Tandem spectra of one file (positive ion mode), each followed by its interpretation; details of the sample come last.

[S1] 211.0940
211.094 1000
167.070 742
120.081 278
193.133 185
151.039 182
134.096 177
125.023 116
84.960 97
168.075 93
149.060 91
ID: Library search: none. Formula: undetermined. By mass alone: 134.096 C9H12N+, 120.081 C8H10N+. Possible markers: 120.081 (phenylalanine immonium). RT 0.6 min.

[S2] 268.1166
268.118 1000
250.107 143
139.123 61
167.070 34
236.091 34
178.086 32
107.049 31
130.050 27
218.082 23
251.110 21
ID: Ion formula probably C13H18NO5+. (p = 0.59). RT 0.6 min.
Annotated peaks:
- 268.118 precursor
- 250.107 C13H16NO4+ (loss of H2O)
- 236.091 C12H14NO4+ (loss of CH4O)
- 218.082 C12H12NO3+ (loss of CH6O2)
- 178.086 C10H12NO2+ (loss of C3H6O3)
- 167.070 C9H11O3+
- 130.050 C5H8NO3+
- 107.049 C7H7O+

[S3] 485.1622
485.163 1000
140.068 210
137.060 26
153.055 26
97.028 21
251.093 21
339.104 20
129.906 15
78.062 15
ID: The ion is C20H30NaO12+. This ion alone may not settle the call. RT 0.9 min.

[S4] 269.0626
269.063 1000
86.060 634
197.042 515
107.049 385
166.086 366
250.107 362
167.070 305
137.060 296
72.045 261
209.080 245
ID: Ion formula probably C10H14NaO7+. A better scan would help confirm this. RT 0.8 min.

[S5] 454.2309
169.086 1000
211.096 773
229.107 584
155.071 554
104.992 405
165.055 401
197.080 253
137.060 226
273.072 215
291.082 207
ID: Ion C19H36NO11+, likely [M+NH4]+ of C19H32O11; structure open. (p = 0.78). RT 0.8 min.
Annotated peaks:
- 229.107 C11H17O5+
- 211.096 C11H15O4+
- 197.080 C10H13O4+
- 169.086 C9H13O3+
- 165.055 C9H9O3+
- 155.071 C8H11O3+

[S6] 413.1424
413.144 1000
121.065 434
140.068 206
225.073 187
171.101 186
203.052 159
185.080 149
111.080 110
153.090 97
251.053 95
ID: Ion formula probably C18H22N4NaO6+. A better scan would help confirm this. (p = 0.54). RT 0.6 min.
Annotated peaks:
- 413.144 precursor
- 225.073 C9H14NaO5+
- 203.052 C6H12NaO6+
- 171.101 C9H15O3+
- 153.090 C9H13O2+
- 140.068 C5H11NNaO2+
- 111.080 C7H11O+

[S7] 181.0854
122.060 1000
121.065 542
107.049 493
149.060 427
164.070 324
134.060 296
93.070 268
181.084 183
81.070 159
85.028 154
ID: The ion is C10H13O3+. (p = 1.00). RT 0.9 min.
Annotated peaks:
- 181.084 precursor
- 149.060 C9H9O2+ (loss of CH4O)
- 107.049 C7H7O+ (loss of C3H6O2)
- 93.070 C7H9+ (loss of C3H4O3)
- 85.028 C4H5O2+ (loss of C6H8O)
- 81.070 C6H9+
Possible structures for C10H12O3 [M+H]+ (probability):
- methyl (E)-3-(3-oxocyclohexen-1-yl)prop-2-enoate, COC(=O)C=CC1=CC(=O)CCC1 0.15
- not listed 0.85

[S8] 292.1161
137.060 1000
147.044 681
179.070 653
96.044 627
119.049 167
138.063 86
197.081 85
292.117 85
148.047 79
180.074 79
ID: Ion formula probably C15H18NO5+. (p = 0.57). RT 0.5 min.
Annotated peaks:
- 292.117 precursor
- 197.081 C10H13O4+ (loss of C5H5NO)
- 179.070 C10H11O3+
- 147.044 C9H7O2+
- 119.049 C8H7O+
- 96.044 C5H6NO+

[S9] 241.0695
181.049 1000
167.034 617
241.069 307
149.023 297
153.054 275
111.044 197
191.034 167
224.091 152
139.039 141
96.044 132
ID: Ion C11H13O6+, likely [M+H]+ of C11H12O6; structure open. (p = 0.87). RT 0.6 min.
Annotated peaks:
- 241.069 precursor
- 191.034 C10H7O4+ (loss of CH6O2)
- 181.049 C9H9O4+ (loss of C2H4O2)
- 167.034 C8H7O4+ (loss of C3H6O2)
- 153.054 C8H9O3+ (loss of C3H4O3)
- 149.023 C8H5O3+ (loss of C3H8O3)
- 139.039 C7H7O3+
- 111.044 C6H7O2+

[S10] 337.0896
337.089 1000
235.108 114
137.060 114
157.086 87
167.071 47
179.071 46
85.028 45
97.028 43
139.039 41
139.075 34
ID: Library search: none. Formula: undetermined. By mass alone: 85.028 C4H5O2+. RT 0.7 min.

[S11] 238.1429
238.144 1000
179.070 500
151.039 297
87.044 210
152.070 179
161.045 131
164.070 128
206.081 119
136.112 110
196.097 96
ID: Ion formula probably C13H20NO3+. (p = 0.59). RT 0.7 min.
Annotated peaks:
- 238.144 precursor
- 196.097 C10H14NO3+ (loss of C3H6)
- 179.070 C10H11O3+ (loss of C3H9N)
- 164.070 C9H10NO2+ (loss of C4H10O)
- 152.070 C8H10NO2+ (loss of C5H10O)
- 151.039 C8H7O3+ (loss of C5H13N)
- 136.112 C9H14N+
- 87.044 C4H7O2+

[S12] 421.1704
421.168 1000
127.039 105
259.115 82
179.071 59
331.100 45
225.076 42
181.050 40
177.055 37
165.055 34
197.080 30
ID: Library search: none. Formula: undetermined. RT 0.7 min.

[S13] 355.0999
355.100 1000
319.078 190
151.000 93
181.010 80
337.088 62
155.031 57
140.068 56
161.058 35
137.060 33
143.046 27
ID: Ion formula probably C14H20NaO9+. (p = 0.83). RT 0.7 min.
Annotated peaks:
- 355.100 precursor
- 337.088 C14H18NaO8+ (loss of H2O)
- 181.010 C6H6NaO5+
- 161.058 C8H10NaO2+
- 155.031 C5H8NaO4+
- 151.000 C5H4NaO4+
- 143.046 C8H8NaO+

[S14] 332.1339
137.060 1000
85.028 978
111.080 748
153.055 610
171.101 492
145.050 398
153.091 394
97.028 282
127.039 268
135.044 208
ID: Ion C14H22NO8+, likely [M+NH4]+ of C14H18O8; structure open. (p = 0.75). RT 0.7 min.
Annotated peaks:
- 171.101 C9H15O3+
- 153.091 C9H13O2+
- 153.055 C8H9O3+
- 145.050 C6H9O4+
- 135.044 C8H7O2+
- 127.039 C6H7O3+
- 111.080 C7H11O+
- 97.028 C5H5O2+
- 85.028 C4H5O2+
Possible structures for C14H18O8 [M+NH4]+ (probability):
- OCC1OC2OCC(c3ccc(O)c(O)c3)OC2C(O)C1O 0.44
- not listed 0.56

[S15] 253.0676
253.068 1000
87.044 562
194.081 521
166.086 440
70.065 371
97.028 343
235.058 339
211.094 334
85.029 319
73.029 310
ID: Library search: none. Formula: undetermined. Mass differences fit H2O to 235.058. By mass alone: 87.044 C4H7O2+, 85.029 C4H5O2+, 73.029 C3H5O2+. RT 0.6 min.

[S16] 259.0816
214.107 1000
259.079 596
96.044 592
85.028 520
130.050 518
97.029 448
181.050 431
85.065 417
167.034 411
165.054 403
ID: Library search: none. Formula: undetermined. Mass differences fit C6H10O5 to 97.029. By mass alone: 130.050 C5H8NO3+, 97.029 C5H5O2+, 85.028 C4H5O2+. RT 0.6 min.

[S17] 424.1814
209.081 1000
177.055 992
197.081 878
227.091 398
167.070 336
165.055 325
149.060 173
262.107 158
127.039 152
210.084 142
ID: Ion C17H30NO11+, likely [M+NH4]+ of C17H26O11; structure open. (p = 0.96). RT 0.6 min.
Annotated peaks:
- 262.107 C14H16NO4+
- 227.091 C11H15O5+
- 209.081 C11H13O4+
- 197.081 C10H13O4+
- 177.055 C10H9O3+
- 167.070 C9H11O3+
- 165.055 C9H9O3+
- 149.060 C9H9O2+
- 127.039 C6H7O3+
Possible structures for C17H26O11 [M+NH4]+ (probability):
- COc1cc(C(O)C(O)CO)cc(OC)c1OC1OC(CO)C(O)C(O)C1O 0.10
- not listed 0.90

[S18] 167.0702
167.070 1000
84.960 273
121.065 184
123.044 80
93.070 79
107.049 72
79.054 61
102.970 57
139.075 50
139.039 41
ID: The ion is C9H11O3+. (p = 1.00). RT 0.6 min.
Annotated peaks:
- 167.070 precursor
- 139.075 C8H11O2+ (loss of CO)
- 139.039 C7H7O3+ (loss of C2H4)
- 123.044 C7H7O2+ (loss of C2H4O)
- 107.049 C7H7O+ (loss of C2H4O2)
- 93.070 C7H9+ (loss of C2H2O3)
- 79.054 C6H7+ (loss of C3H4O3)

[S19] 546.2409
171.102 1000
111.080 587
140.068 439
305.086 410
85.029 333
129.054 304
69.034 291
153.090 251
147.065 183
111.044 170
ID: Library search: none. Formula: undetermined. By mass alone: 85.029 C4H5O2+, 69.034 C4H5O+. RT 0.6 min.

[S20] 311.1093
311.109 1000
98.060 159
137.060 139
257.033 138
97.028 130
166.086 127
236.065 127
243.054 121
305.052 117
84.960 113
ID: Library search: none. Formula: undetermined. RT 0.7 min.

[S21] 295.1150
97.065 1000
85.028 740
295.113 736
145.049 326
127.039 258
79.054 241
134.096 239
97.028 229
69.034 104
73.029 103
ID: Ion formula probably C13H20NaO6+. This ion alone may not settle the call. (p = 0.51). RT 0.6 min.
Annotated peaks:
- 295.113 precursor
- 145.049 C6H9O4+
- 127.039 C6H7O3+
- 97.065 C6H9O+
- 97.028 C5H5O2+
- 85.028 C4H5O2+
- 79.054 C6H7+
- 73.029 C3H5O2+
- 69.034 C4H5O+

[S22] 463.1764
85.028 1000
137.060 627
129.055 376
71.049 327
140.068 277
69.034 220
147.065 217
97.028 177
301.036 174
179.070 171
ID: [M+H]+ of C20H30O12; probably Forsythoside E, CC1OC(OCC2OC(OCCc3ccc(O)c(O)c3)C(O)C(O)C2O)C(O)C(O)C1O or a near isomer. (p = 0.82). RT 1.0 min.
Annotated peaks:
- 179.070 C10H11O3+
- 147.065 C6H11O4+
- 129.055 C6H9O3+
- 97.028 C5H5O2+
- 85.028 C4H5O2+
- 71.049 C4H7O+
- 69.034 C4H5O+

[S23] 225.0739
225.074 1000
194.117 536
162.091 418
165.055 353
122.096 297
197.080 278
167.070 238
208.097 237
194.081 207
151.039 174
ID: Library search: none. Formula: undetermined. Mass differences fit CO to 197.080. RT 0.6 min.

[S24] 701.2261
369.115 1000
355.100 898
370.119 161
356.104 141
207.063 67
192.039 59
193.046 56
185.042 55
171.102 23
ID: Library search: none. Ranked ion formulas (unconfirmed): C29H42NaO18+ (score 0.37, explains 95%). RT 0.6 min.

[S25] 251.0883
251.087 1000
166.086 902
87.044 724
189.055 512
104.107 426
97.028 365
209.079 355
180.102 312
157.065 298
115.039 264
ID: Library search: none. Formula: undetermined. By mass alone: 115.039 C5H7O3+, 104.107 C5H14NO+, 87.044 C4H7O2+. Possible markers: 104.107 (choline). RT 0.8 min.

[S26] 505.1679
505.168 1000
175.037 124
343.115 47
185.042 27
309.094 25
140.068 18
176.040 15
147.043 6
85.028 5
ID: Ion C23H30NaO11+, likely [M+Na]+ of C23H30O11; structure open. (p = 0.86). RT 0.9 min.
Annotated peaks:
- 505.168 precursor
- 343.115 C17H20NaO6+
- 309.094 C13H18NaO7+
- 185.042 C6H10NaO5+
- 175.037 C8H8NaO3+
- 147.043 C9H7O2+
- 85.028 C4H5O2+
Possible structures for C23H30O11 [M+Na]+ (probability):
- COc1cc(C(CO)C(O)c2ccc(OC3OC(CO)C(O)C(O)C3O)c(OC)c2)ccc1O 0.15
- not listed 0.85

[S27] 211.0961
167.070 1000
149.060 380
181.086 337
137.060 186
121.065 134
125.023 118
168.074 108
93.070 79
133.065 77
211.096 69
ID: Ion C11H15O4+, likely [M+H]+ of C11H14O4; structure open. A better scan would help confirm this. (p = 0.91). RT 0.8 min.
Annotated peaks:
- 211.096 precursor
- 181.086 C10H13O3+ (loss of CH2O)
- 167.070 C9H11O3+ (loss of C2H4O)
- 149.060 C9H9O2+ (loss of C2H6O2)
- 133.065 C9H9O+ (loss of C2H6O3)
- 125.023 C6H5O3+ (loss of C5H10O)
- 93.070 C7H9+
Possible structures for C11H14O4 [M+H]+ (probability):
- Sinapyl alcohol, COc1cc(C=CCO)cc(OC)c1O 0.27
- CC=C1COC(OC)C2=C1CCOC2=O 0.10
- C=CC1C(OC)OC=C2C(=O)OCCC21 0.07
- not listed 0.56

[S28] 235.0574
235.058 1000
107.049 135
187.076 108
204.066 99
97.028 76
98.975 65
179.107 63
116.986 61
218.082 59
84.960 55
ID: Ion formula probably C10H12NaO5+. (p = 0.56). RT 0.8 min.
Annotated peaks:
- 235.058 precursor
- 107.049 C7H7O+
- 97.028 C5H5O2+
Possible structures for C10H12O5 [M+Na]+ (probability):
- Asperlin, CC(=O)OC1C=CC(=O)OC1C1OC1C 0.47
- not listed 0.53

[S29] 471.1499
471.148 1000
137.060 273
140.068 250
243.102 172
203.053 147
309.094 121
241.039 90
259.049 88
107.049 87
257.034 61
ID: Ion C19H28NaO12+, likely [M+Na]+ of C19H28O12; structure open. A better scan would help confirm this. (p = 0.87). RT 0.7 min.
Annotated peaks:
- 471.148 precursor
- 309.094 C13H18NaO7+
- 243.102 C15H15O3+
- 203.053 C6H12NaO6+
- 107.049 C7H7O+

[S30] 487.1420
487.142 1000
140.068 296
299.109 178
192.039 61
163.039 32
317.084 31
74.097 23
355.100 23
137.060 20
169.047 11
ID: Ion formula probably C19H28NaO13+. This ion alone may not settle the call. (p = 0.57). RT 0.6 min.
Annotated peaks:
- 487.142 precursor
- 355.100 C14H20NaO9+
- 317.084 C11H18NaO9+
- 299.109 C12H20NaO7+
- 192.039 C8H9NaO4+•
- 163.039 C9H7O3+

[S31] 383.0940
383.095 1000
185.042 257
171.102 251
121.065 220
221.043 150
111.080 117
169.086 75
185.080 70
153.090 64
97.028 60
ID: Ion C15H20NaO10+, likely [M+Na]+ of C15H20O10; structure open. (p = 0.72). RT 0.9 min.
Annotated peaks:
- 383.095 precursor
- 221.043 C9H10NaO5+
- 185.080 C9H13O4+
- 185.042 C6H10NaO5+
- 171.102 C9H15O3+
- 169.086 C9H13O3+
- 153.090 C9H13O2+
- 111.080 C7H11O+
- 97.028 C5H5O2+

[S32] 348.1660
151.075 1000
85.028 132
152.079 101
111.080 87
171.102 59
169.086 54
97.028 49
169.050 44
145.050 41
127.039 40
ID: [M+NH4]+ of C15H22O8; probably COc1cc(CCO)ccc1OC1OC(CO)C(O)C(O)C1O or a near isomer. (p = 0.79). RT 0.9 min.
Annotated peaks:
- 171.102 C9H15O3+
- 169.086 C9H13O3+
- 169.050 C8H9O4+
- 151.075 C9H11O2+
- 145.050 C6H9O4+
- 127.039 C6H7O3+
- 111.080 C7H11O+
- 97.028 C5H5O2+
- 85.028 C4H5O2+
Possible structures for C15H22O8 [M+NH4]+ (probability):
- COc1cc(CCO)ccc1OC1OC(CO)C(O)C(O)C1O 0.12
- COc1cc(CCOC2OC(CO)C(O)C(O)C2O)ccc1O 0.08
- COc1ccc(CCO)cc1OC1OC(CO)C(O)C(O)C1O (in silico) 0.03
- not listed 0.77

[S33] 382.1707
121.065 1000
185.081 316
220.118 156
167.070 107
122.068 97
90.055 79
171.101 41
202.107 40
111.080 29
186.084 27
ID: Tentatively CC(C)(COC1OC(CO)C(O)C(O)C1O)C(O)C(=O)NCCC(=O)O or a related isomer (C15H27NO10, [M+H]+). A better scan would help confirm this. (p = 0.53). RT 0.6 min.
Annotated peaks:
- 220.118 C9H18NO5+
- 185.081 C9H13O4+
- 171.101 C9H15O3+
- 167.070 C9H11O3+
- 90.055 C3H8NO2+
Possible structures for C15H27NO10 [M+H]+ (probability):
- CC(C)(COC1OC(CO)C(O)C(O)C1O)C(O)C(=O)NCCC(=O)O 0.17
- not listed 0.83

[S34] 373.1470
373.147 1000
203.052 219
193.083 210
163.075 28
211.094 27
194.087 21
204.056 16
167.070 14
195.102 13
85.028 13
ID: Ion formula probably C15H26NaO9+. (p = 0.51). RT 0.6 min.
Annotated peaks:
- 373.147 precursor
- 211.094 C9H16NaO4+
- 203.052 C6H12NaO6+
- 195.102 C11H15O3+
- 193.083 C9H14NaO3+
- 167.070 C9H11O3+
- 163.075 C10H11O2+
- 85.028 C4H5O2+

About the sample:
Sample origin: Mus musculus
MS platform: Q Exactive
Preparation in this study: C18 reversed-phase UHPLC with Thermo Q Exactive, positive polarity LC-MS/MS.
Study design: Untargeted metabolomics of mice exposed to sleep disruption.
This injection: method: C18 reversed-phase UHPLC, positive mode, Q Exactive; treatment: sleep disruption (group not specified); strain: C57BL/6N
Data set: ONR MouseStudy
